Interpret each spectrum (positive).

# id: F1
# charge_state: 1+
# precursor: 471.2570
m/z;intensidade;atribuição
110.0717;2;
116.0710;3;
129.1023;9;
156.0772;2;
158.0930;3;
169.1338;3;
170.0817;3;
175.1191;32;C6H15N4O2+
197.1288;3;
198.0763;21;C9H12NO4+
215.1391;4;C10H19N2O3+
268.1413;2;
297.1448;5;C14H21N2O5+ (C6H14N4O2 lost)
353.2298;4;
354.2147;3;
371.2406;100;C16H31N6O4+ (C4H4O3 lost)
372.2435;12;
471.2564;98;C20H35N6O7+ (precursor)
ID: Tentative composition C20H35N6O7+. Observed at 1.3 min.

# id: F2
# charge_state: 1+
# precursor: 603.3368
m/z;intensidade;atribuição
129.1023;90;
183.1496;9;C10H19N2O+
199.1075;8;C9H15N2O3+
217.0822;14;C8H13N2O5+
228.1712;12;C11H22N3O2+
229.1188;10;C10H17N2O4+
243.1342;8;C11H19N2O4+
245.0771;43;C9H13N2O6+
263.0878;13;C9H15N2O7+
325.1877;9;C15H25N4O4+
343.1978;34;
344.1456;11;C14H22N3O7+
358.1613;8;C15H24N3O7+
376.1718;15;C15H26N3O8+
472.2404;10;C20H34N5O8+ (C6H13NO2 lost)
475.2402;10;C20H35N4O9+ (C6H12N2O lost)
490.2509;12;C20H36N5O9+ (C6H11NO lost)
603.3359;100;C26H47N6O10+ (precursor)
ID: Likely formula C26H46N6O10 ([M+H]+, ion C26H47N6O10+). Observed at 1.6 min.

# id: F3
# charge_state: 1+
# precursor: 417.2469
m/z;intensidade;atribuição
102.0551;3;C4H8NO2+
110.0714;3;C5H8N3+
129.1023;9;
130.0499;6;C5H8NO3+
140.0818;5;C6H10N3O+
147.0766;3;C5H11N2O3+
173.1288;4;C8H17N2O2+
175.1191;6;C6H15N4O2+
199.1080;3;C9H15N2O3+
269.1248;3;C11H17N4O4+ (C6H16N2O2 lost)
271.1768;10;C12H23N4O3+ (C5H10N2O3 lost)
286.1515;14;C11H20N5O4+ (C6H13NO2 lost)
304.1619;66;C11H22N5O5+ (C6H11NO lost)
305.1649;3;
369.2244;4;C16H29N6O4+ (CH4O2 lost)
372.2433;3;
399.2366;4;C17H31N6O5+ (H2O lost)
417.2462;100;C17H33N6O6+ (precursor)
ID: Tentative composition C17H33N6O6+. Observed at 1.4 min.

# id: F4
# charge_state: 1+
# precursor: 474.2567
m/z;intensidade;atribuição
101.0710;18;C4H9N2O+
102.0550;21;C4H8NO2+
115.0503;24;C4H7N2O2+
129.1023;76;
159.0767;23;C6H11N2O3+
171.1129;31;C8H15N2O2+
183.1129;20;C9H15N2O2+
187.0714;100;C7H11N2O4+
201.1234;25;C9H17N2O3+
228.1344;55;C10H18N3O3+
229.1185;87;C10H17N2O4+
243.1339;20;C11H19N2O4+
244.0929;86;C9H14N3O5+
247.1293;28;C10H19N2O5+
286.1392;21;C12H20N3O5+ (C8H16N2O3 lost)
329.1822;44;C14H25N4O5+ (C6H11NO3 lost)
343.1608;29;C14H23N4O6+ (C6H13NO2 lost)
357.1773;46;C15H25N4O6+ (C5H11NO2 lost)
ID: Tentative composition C20H36N5O8+. Observed at 1.6 min.

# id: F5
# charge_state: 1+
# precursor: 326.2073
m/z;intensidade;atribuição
110.0713;4;
116.0707;8;C5H10NO2+
120.0807;3;
126.0550;7;C6H8NO2+
129.1021;3;
136.0757;2;
156.0768;3;
183.1493;41;C10H19N2O+ (C6H9NO3 lost)
184.1526;3;
195.1128;5;C10H15N2O2+ (C6H13NO2 lost)
211.1442;40;C11H19N2O2+ (C5H9NO2 lost)
212.1474;5;
213.1234;100;C10H17N2O3+ (C6H11NO lost)
214.1274;6;
229.1549;79;C11H21N2O3+ (C5H7NO lost)
230.1584;6;
303.1132;7;
326.2076;52;C16H28N3O4+ (precursor)
ID: Tentatively Pro-Pro-Ile, CCC(C)C(NC(=O)C1CCCN1C(=O)C1CCCN1)C(=O)O or a related isomer (C16H27N3O4, [M+H]+). Likely class: Polypeptides. Observed at 1.5 min.
Ranked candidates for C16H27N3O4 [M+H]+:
  Pro-Ile-Pro, CCC(C)C(NC(=O)C1CCCN1)C(=O)N1CCCC1C(=O)O 0.20
  Pro-Pro-Ile, CCC(C)C(NC(=O)C1CCCN1C(=O)C1CCCN1)C(=O)O 0.11
  Pro-Leu-Pro, CC(C)CC(NC(=O)C1CCCN1)C(=O)N1CCCC1C(=O)O 0.08
  Pro-Pro-Leu, CC(C)CC(NC(=O)C1CCCN1C(=O)C1CCCN1)C(=O)O 0.05
  something else 0.56

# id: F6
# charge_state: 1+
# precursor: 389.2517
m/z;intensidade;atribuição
102.0551;6;C4H8NO2+
129.0659;7;C5H9N2O2+
129.1023;11;
132.1020;56;C6H14NO2+
166.0534;11;C11H6N2+•
195.0765;17;C9H11N2O3+ (C7H22N4O2 lost)
197.1285;5;C10H17N2O2+ (C6H16N4O3 lost)
213.0871;20;C9H13N2O4+ (C7H20N4O lost)
231.0978;20;C9H15N2O5+ (C7H18N4 lost)
232.1406;6;C8H18N5O3+ (C8H15NO2 lost)
241.0821;29;
241.1296;14;C10H17N4O3+ (C6H16N2O2 lost)
243.1342;15;C11H19N2O4+ (C5H14N4O lost)
258.1564;7;C10H20N5O3+ (C6H13NO2 lost)
259.0930;10;
276.1669;83;C10H22N5O4+ (C6H11NO lost)
288.2028;6;C12H26N5O3+ (C4H7NO2 lost)
389.2511;100;C16H33N6O5+ (precursor)
ID: Likely formula C16H32N6O5 ([M+H]+, ion C16H33N6O5+). Likely class: Polypeptides. Observed at 1.4 min.

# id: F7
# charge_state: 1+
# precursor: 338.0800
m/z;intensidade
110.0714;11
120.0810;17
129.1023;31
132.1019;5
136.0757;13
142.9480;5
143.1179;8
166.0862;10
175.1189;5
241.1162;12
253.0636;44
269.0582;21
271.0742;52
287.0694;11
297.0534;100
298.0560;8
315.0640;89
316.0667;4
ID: Low-mass fragments fit 136.0757 C8H10NO+, 132.1019 C6H14NO2+, 120.0810 C8H10N+, 110.0714 C5H8N3+. Possible markers: 120.0810 (phenylalanine immonium). Observed at 1.5 min.

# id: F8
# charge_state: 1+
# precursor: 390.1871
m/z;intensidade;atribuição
102.0550;8;C4H8NO2+
129.0659;9;C5H9N2O2+
129.1022;5;
130.0500;5;C5H8NO3+
132.1020;100;C6H14NO2+
133.1051;4;
149.0235;4;
167.0816;7;C8H11N2O2+
195.0765;31;C9H11N2O3+ (C7H17NO5 lost)
197.1285;6;C10H17N2O2+ (C6H11NO6 lost)
213.0871;31;C9H13N2O4+ (C7H15NO4 lost)
231.0978;32;C9H15N2O5+ (C7H13NO3 lost)
241.0821;51;C10H13N2O5+ (C6H15NO3 lost)
242.0858;4;
243.1341;22;C11H19N2O4+ (C5H9NO4 lost)
259.0928;12;C10H15N2O6+ (C6H13NO2 lost)
354.1665;4;
355.1870;4;
ID: Tentatively Glu-Ile-Glu, CCC(C)C(NC(=O)C(N)CCC(=O)O)C(=O)NC(CCC(=O)O)C(=O)O or a related isomer (C16H27N3O8, [M+H]+). Observed at 1.2 min.

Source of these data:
Organism or sample type: Variovorax sp. PDC80
Instrument: Q Exactive
Strain: Variovorax sp. PDC80
Material: culture supernatant
Medium: R2A
Extract: methanol-water (1:1)
Method: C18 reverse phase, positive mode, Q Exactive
Project: Populus trees 153 microbial isolates
